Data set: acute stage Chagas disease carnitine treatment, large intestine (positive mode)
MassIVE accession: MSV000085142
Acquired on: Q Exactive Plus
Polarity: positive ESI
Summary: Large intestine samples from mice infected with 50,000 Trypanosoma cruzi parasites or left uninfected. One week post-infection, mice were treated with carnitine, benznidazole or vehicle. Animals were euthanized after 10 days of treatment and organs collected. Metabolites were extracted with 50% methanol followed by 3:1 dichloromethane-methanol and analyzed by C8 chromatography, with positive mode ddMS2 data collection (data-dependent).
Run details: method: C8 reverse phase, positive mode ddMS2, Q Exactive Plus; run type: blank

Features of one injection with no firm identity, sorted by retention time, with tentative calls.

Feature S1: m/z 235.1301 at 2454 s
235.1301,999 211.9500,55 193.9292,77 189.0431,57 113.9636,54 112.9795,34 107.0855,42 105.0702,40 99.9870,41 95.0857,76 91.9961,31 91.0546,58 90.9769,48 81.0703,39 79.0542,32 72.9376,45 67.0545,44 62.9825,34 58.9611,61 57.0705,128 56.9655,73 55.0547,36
Low-mass fragments fit 107.0855 C8H11+, 95.0857 C7H11+, 81.0703 C6H9+, 79.0542 C6H7+, 67.0545 C5H7+, 55.0547 C4H7+.

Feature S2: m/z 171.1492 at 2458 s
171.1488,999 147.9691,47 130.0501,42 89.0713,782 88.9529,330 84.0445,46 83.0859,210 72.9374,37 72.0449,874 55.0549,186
Tentatively 3-Cyclohexyl-1,1-dimethylurea, CN(C)C(=O)NC1CCCCC1 (C9H18N2O, [M+H]+).
Annotated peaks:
- m/z 171.1488 C9H19N2O+ (precursor)
- m/z 89.0713 C3H9N2O+ loss of C6H10
- m/z 84.0445 C4H6NO+ loss of C5H13N
- m/z 83.0859 C6H11+ loss of C3H8N2O
- m/z 72.0449 C3H6NO+ loss of C6H13N
- m/z 55.0549 C4H7+
Possible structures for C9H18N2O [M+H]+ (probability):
- 3-Cyclohexyl-1,1-dimethylurea, CN(C)C(=O)NC1CCCCC1, p=56%
- not listed, p=44%

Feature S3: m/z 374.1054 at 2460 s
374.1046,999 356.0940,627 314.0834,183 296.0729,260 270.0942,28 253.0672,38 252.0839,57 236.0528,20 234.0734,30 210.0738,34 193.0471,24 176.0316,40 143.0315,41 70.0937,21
Likely formula C13H21NO10 ([M+Na]+, ion C13H21NNaO10+).

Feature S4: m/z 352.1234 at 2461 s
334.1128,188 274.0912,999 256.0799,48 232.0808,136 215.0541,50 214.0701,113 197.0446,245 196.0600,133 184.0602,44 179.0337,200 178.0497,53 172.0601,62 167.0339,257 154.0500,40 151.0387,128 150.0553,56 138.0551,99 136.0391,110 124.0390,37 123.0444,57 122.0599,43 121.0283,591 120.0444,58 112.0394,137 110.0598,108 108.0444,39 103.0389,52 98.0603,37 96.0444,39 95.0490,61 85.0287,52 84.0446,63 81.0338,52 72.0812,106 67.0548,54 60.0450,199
Likely formula C13H21NO10 ([M+H]+, ion C13H22NO10+). Class: Organooxygen compounds.
Annotated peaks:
- m/z 334.1128 C13H20NO9+ loss of H2O
- m/z 232.0808 C9H14NO6+
- m/z 214.0701 C9H12NO5+
- m/z 184.0602 C8H10NO4+
- m/z 179.0337 C9H7O4+
- m/z 178.0497 C9H8NO3+
- m/z 172.0601 C7H10NO4+
- m/z 167.0339 C8H7O4+
- m/z 154.0500 C7H8NO3+
- m/z 151.0387 C8H7O3+
- m/z 150.0553 C8H8NO2+
- m/z 138.0551 C7H8NO2+
- m/z 136.0391 C7H6NO2+
- m/z 123.0444 C7H7O2+
- m/z 122.0599 C7H8NO+
- m/z 121.0283 C7H5O2+
- m/z 120.0444 C7H6NO+
- m/z 112.0394 C5H6NO2+
- m/z 110.0598 C6H8NO+
- m/z 103.0389 C4H7O3+
- m/z 95.0490 C6H7O+
- m/z 85.0287 C4H5O2+
- m/z 84.0446 C4H6NO+
- m/z 81.0338 C5H5O+
- m/z 72.0812 C4H10N+
- m/z 67.0548 C5H7+
- m/z 60.0450 C2H6NO+
Possible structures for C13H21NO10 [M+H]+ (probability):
- N-Acetyl-9-O-acetylneuraminic acid, CC(=O)NC1C(O)CC(O)(C(=O)O)OC1C(O)C(O)COC(C)=O, p=28%
- CC(=O)NC1C(OC(C)=O)CC(O)(C(=O)O)OC1C(O)C(O)CO, p=12%
- 7-O-Acetyl-N-acetylneuraminic acid, CC(=O)NC1C(O)CC(O)(C(=O)O)OC1C(OC(C)=O)C(O)CO, p=7%
- CC(=O)NC1C(O)CC(OC(C)=O)(C(=O)O)OC1C(O)C(O)CO, p=4%
- CC(=O)N(C(C)=O)C1C(O)CC(O)(C(=O)O)OC1C(O)C(O)CO, p=3%
- not listed, p=46%

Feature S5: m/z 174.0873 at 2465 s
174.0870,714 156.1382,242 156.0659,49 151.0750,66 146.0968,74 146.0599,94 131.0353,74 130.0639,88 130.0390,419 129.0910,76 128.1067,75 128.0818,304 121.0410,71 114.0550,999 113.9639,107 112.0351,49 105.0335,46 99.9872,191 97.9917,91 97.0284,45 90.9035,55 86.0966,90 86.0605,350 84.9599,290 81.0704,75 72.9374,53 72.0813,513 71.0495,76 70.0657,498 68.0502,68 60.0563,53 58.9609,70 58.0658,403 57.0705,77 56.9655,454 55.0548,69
Best ion formula, uncertain: C6H12N3O3+. This spectrum alone may not be enough to confirm it.
Annotated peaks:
- m/z 174.0870 C6H12N3O3+ (precursor)
- m/z 128.0818 C5H10N3O+ loss of CH2O2
- m/z 114.0550 C5H8NO2+ loss of CH4N2O
- m/z 97.0284 C5H5O2+ loss of CH7N3O
- m/z 86.0966 C5H12N+ loss of CN2O3
- m/z 86.0605 C4H8NO+ loss of C2H4N2O2
- m/z 72.0813 C4H10N+
- m/z 71.0495 C4H7O+
- m/z 70.0657 C4H8N+
- m/z 68.0502 C4H6N+
- m/z 58.0658 C3H8N+
- m/z 57.0705 C4H9+
- m/z 55.0548 C4H7+
Possible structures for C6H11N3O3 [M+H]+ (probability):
- 2-oxoarginine, N=C(N)NCCCC(=O)C(=O)O, p=16%
- 5-(hydrazinylmethylideneamino)-2-oxopentanoic acid, NN=CNCCCC(=O)C(=O)O, p=4%
- not listed, p=80%

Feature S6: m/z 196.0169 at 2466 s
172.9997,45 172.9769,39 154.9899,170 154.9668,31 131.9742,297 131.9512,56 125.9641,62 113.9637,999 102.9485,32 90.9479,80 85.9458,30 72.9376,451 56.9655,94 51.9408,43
Likely inorganic or metal-containing ion.

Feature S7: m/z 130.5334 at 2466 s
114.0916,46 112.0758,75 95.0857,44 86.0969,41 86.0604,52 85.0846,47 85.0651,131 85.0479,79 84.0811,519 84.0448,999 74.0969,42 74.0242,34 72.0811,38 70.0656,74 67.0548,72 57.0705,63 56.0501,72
No confident match or formula.

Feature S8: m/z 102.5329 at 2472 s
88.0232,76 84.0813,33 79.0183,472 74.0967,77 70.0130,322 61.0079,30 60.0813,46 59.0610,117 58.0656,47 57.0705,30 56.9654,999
Unassigned.

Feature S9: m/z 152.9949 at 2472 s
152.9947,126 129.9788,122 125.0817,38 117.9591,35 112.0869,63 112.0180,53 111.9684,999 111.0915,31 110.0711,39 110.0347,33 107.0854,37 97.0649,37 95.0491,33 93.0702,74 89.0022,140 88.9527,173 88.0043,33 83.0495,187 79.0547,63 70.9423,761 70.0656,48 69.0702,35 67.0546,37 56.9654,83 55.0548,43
Likely inorganic or metal-containing ion. This scan alone may not settle the call.

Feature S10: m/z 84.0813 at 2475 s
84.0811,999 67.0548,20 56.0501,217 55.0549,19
Losses from the precursor: C2H4 to 56.0501. Low-mass fragments fit 67.0548 C5H7+.

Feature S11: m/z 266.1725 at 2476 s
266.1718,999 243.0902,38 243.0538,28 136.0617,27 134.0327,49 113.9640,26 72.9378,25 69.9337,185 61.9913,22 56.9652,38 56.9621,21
Ion formula C13H25NNaO3+; adduct and structure open. This ion alone may not settle the call.

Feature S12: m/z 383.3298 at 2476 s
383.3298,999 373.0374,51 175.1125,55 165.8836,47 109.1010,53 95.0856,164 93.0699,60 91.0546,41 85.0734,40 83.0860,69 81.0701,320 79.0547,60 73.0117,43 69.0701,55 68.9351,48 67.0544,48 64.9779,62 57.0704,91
Best ion formula, uncertain: C27H43O+. This spectrum alone may not be enough to confirm it.
Annotated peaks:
- m/z 383.3298 C27H43O+ (precursor)
- m/z 175.1125 C12H15O+
- m/z 109.1010 C8H13+
- m/z 95.0856 C7H11+
- m/z 93.0699 C7H9+
- m/z 91.0546 C7H7+
- m/z 83.0860 C6H11+
- m/z 81.0701 C6H9+
- m/z 79.0547 C6H7+
- m/z 69.0701 C5H9+
- m/z 67.0544 C5H7+
- m/z 57.0704 C4H9+
Possible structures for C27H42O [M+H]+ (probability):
- 3,5-cholestadien-7-one, CC(C)CCCC(C)C1CCC2C3C(=O)C=C4C=CCCC4(C)C3CCC12C, p=20%
- CC(C)CCCC(C)C1CCC2C3C=CC4CC(=O)C=CC4(C)C3CCC12C, p=6%
- not listed, p=74%

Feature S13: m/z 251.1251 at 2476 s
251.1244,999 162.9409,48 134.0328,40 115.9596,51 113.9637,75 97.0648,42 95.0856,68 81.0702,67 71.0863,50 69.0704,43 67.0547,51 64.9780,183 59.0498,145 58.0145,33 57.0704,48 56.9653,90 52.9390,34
Best ion formula, uncertain: C12H20NaO4+. This spectrum alone may not be enough to confirm it.

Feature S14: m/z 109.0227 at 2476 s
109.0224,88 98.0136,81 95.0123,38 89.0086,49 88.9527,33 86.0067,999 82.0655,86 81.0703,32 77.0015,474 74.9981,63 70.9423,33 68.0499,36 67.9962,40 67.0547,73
Not annotated.

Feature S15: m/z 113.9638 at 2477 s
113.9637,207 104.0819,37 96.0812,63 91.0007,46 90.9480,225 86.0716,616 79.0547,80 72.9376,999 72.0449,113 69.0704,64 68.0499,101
Likely iron adduct ion: FeC2H4NO+.

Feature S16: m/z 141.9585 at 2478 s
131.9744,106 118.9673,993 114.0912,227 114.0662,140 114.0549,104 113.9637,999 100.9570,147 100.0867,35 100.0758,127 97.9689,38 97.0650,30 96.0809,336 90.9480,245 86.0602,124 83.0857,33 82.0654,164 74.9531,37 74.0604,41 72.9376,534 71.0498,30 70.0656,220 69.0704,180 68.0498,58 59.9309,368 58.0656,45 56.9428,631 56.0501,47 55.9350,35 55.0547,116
Likely inorganic or metal-containing ion.
